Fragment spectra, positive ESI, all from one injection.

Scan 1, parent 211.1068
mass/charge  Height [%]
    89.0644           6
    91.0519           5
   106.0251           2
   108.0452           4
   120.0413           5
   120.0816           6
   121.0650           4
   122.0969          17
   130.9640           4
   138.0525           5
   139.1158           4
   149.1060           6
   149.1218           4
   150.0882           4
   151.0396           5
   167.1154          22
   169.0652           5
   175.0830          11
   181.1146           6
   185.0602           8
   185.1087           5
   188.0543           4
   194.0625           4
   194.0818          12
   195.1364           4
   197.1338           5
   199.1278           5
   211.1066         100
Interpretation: The ion is C10H15N2O3+. A better scan would help confirm this. Retention time: 74 s.

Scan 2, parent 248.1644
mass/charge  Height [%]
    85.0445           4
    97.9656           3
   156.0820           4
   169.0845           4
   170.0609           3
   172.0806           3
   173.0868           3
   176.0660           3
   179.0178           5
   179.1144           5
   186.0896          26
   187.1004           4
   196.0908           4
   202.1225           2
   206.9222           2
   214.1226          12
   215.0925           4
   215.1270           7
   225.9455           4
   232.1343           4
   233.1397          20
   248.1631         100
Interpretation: Tentative composition C15H22NO2+. Retention time: 92 s.

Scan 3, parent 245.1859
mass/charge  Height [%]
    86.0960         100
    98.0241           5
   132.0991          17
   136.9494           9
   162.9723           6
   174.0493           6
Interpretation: Ion C12H25N2O3+, likely [M+H]+ of C12H24N2O3; structure open. Class: Carboxylic acids and derivatives. A better scan would help confirm this. Retention time: 100 s.
Chance of each structure for C12H24N2O3 [M+H]+: Leucylleucine, CC(C)CC(N)C(=O)NC(CC(C)C)C(=O)O, p=0.09 | H-Leu-Ile-OH, CCC(C)C(NC(=O)C(N)CC(C)C)C(=O)O, p=0.06 | none of these, p=0.85
Peak formulas, by exact mass: 86.0960 C5H12N+ | 98.0241 C4H4NO2+

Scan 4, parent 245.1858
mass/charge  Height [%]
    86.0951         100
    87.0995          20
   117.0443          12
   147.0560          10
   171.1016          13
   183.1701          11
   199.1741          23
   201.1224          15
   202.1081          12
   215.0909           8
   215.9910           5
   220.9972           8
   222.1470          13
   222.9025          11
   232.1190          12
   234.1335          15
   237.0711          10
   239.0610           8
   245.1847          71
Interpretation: Ion C12H25N2O3+, likely [M+H]+ of C12H24N2O3; structure open. Class: Carboxylic acids and derivatives. Retention time: 100 s.
Chance of each structure for C12H24N2O3 [M+H]+: Leucylleucine, CC(C)CC(N)C(=O)NC(CC(C)C)C(=O)O, p=0.34 | H-Leu-Ile-OH, CCC(C)C(NC(=O)C(N)CC(C)C)C(=O)O, p=0.07 | none of these, p=0.59
Peak formulas, by exact mass: 86.0951 C5H12N+ | 171.1016 C9H15O3+ | 201.1224 C9H17N2O3+ | 245.1847 C12H25N2O3+ precursor

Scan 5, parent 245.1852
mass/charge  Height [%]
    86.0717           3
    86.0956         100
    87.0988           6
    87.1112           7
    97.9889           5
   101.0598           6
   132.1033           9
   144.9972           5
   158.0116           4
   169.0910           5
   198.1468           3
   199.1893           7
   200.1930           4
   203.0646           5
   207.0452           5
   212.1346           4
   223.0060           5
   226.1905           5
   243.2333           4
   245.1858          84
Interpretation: Tentatively Leucylleucine, CC(C)CC(N)C(=O)NC(CC(C)C)C(=O)O or a related isomer (C12H24N2O3, [M+H]+). Class: Carboxylic acids and derivatives. A better scan would help confirm this. Retention time: 101 s.
Chance of each structure for C12H24N2O3 [M+H]+: Leucylleucine, CC(C)CC(N)C(=O)NC(CC(C)C)C(=O)O, p=0.14 | 2-[[(2S)-2-amino-4-methylpentanoyl]amino]hexanoic acid, CCCCC(NC(=O)C(N)CC(C)C)C(=O)O, p=0.06 | H-Leu-Ile-OH, CCC(C)C(NC(=O)C(N)CC(C)C)C(=O)O, p=0.06 | none of these, p=0.74
Peak formulas, by exact mass: 86.0956 C5H12N+ | 101.0598 C5H9O2+ | 245.1858 C12H25N2O3+ precursor

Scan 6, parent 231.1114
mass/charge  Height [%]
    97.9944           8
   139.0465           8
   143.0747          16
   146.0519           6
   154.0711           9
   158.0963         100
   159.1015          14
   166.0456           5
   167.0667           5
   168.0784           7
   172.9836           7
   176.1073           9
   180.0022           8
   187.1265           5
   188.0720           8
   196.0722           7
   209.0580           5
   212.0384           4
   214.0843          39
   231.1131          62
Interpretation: Likely Tetrahydroharman-3-carboxylic acid, CC1NC(C(=O)O)Cc2c1[nH]c1ccccc21 (C13H14N2O2, [M+H]+). Class: Harmala alkaloids. A better scan would help confirm this. Retention time: 106 s.
Chance of each structure for C13H14N2O2 [M+H]+: Tetrahydroharman-3-carboxylic acid, CC1NC(C(=O)O)Cc2c1[nH]c1ccccc21, p=0.72 | none of these, p=0.28
Peak formulas, by exact mass: 158.0963 C11H12N+ | 214.0843 C13H12NO2+ | 231.1131 C13H15N2O2+ precursor

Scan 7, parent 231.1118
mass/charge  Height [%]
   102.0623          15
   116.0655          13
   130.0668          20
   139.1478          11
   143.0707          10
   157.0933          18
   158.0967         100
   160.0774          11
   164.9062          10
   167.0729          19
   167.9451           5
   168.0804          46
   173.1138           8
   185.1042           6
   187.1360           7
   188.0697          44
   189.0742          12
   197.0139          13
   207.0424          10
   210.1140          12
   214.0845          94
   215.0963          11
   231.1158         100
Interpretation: Losses from the precursor: NH3 to 214.0845. Fragments with one fitting formula: 168.0804 C12H10N+. Retention time: 107 s.

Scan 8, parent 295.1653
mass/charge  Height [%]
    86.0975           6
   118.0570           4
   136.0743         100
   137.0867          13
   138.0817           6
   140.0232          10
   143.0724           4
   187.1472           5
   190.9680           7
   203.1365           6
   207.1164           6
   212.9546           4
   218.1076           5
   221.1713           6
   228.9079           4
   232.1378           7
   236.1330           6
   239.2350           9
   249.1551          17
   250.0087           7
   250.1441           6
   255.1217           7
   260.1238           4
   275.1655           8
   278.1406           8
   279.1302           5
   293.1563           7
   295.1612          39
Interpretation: Ion C15H23N2O4+, likely [M+H]+ of C15H22N2O4; structure open. Class: Carboxylic acids and derivatives. Retention time: 118 s.
Peak formulas, by exact mass: 136.0743 C8H10NO+ | 187.1472 C14H19+

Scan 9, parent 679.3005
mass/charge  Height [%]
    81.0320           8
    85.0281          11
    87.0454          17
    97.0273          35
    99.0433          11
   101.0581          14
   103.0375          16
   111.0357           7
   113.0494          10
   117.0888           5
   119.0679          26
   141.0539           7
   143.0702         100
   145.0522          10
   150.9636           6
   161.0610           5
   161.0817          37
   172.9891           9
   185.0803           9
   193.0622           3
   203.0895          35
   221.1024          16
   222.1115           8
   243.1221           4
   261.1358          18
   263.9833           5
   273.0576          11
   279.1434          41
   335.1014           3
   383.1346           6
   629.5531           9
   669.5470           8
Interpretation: Fragments with one fitting formula: 161.0817 C8H9N4+, 141.0539 C7H9O3+, 99.0433 C5H7O2+, 85.0281 C4H5O2+. Retention time: 126 s.

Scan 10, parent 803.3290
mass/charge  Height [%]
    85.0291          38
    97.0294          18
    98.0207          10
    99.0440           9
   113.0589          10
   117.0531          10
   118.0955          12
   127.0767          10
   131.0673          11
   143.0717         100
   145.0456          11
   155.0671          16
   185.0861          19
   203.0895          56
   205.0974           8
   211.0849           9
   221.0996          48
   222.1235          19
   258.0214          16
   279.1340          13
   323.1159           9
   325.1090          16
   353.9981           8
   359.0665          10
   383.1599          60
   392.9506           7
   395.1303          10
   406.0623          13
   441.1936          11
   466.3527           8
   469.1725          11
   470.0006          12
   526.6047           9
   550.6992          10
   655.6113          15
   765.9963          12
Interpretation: Fragments with one fitting formula: 113.0589 C6H9O2+, 99.0440 C5H7O2+. Retention time: 128 s.

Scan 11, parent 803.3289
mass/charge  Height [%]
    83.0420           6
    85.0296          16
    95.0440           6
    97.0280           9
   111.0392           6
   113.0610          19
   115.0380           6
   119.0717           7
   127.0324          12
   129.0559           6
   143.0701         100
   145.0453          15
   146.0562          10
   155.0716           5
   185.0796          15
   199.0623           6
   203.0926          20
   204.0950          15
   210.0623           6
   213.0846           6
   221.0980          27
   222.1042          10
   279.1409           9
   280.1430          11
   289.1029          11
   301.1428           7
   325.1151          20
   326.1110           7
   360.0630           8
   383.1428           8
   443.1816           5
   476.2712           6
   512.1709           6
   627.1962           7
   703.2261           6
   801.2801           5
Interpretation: Fragments with one fitting formula: 115.0380 C5H7O3+, 97.0280 C5H5O2+. Retention time: 130 s.

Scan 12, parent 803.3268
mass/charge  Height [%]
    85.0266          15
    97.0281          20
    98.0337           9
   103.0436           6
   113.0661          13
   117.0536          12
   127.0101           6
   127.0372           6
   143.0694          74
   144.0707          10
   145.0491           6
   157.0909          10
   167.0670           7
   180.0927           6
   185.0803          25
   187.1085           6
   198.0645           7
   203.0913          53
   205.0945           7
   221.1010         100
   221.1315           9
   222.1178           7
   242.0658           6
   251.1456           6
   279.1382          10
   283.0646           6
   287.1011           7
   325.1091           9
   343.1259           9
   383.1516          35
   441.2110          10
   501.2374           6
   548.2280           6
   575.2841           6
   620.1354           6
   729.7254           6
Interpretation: Fragments with one fitting formula: 145.0491 C6H9O4+, 143.0694 C7H11O3+, 117.0536 C5H9O3+, 97.0281 C5H5O2+. Retention time: 130 s.

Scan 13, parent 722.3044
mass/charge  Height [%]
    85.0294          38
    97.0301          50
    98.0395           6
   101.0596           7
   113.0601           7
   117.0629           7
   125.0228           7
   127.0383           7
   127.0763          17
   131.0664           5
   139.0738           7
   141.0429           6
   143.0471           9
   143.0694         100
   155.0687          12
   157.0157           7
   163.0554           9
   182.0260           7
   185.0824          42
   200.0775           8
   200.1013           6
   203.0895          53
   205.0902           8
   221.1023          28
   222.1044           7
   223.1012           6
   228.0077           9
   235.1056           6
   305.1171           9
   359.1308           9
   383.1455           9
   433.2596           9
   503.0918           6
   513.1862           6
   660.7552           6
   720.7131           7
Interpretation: Fragments with one fitting formula: 143.0694 C7H11O3+, 127.0383 C6H7O3+, 125.0228 C6H5O3+, 101.0596 C5H9O2+. Retention time: 130 s.

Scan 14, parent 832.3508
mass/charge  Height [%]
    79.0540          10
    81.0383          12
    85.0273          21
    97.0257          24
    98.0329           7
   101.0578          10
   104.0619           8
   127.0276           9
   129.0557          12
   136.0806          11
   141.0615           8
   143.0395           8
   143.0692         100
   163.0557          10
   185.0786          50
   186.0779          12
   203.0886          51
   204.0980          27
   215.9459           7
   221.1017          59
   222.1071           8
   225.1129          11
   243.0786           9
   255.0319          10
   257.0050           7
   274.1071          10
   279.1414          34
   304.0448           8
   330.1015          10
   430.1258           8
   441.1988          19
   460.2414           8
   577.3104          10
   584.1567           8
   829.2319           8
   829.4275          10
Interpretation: Fragments with one fitting formula: 143.0692 C7H11O3+, 79.0540 C6H7+. Retention time: 134 s.

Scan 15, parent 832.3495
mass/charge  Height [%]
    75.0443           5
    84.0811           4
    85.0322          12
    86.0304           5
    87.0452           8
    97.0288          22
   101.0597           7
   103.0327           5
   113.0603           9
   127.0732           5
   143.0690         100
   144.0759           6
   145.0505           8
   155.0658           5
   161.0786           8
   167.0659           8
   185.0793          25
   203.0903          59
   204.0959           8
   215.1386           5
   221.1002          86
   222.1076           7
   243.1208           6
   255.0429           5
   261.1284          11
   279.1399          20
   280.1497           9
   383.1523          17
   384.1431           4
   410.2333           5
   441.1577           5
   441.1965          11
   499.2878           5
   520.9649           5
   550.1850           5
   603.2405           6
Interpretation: Fragments with one fitting formula: 145.0505 C7H5N4+, 144.0759 C5H10N3O2+, 101.0597 C5H9O2+. Retention time: 135 s.

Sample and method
Organism: Homo sapiens
Acquired on: maXis
Study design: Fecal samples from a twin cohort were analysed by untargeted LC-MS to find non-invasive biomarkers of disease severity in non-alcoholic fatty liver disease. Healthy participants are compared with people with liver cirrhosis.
Material: feces
Method: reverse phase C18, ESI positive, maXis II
Clinical group: liver cirrhosis
Extract: methanol-water (1:1)
Study: twin study
Repository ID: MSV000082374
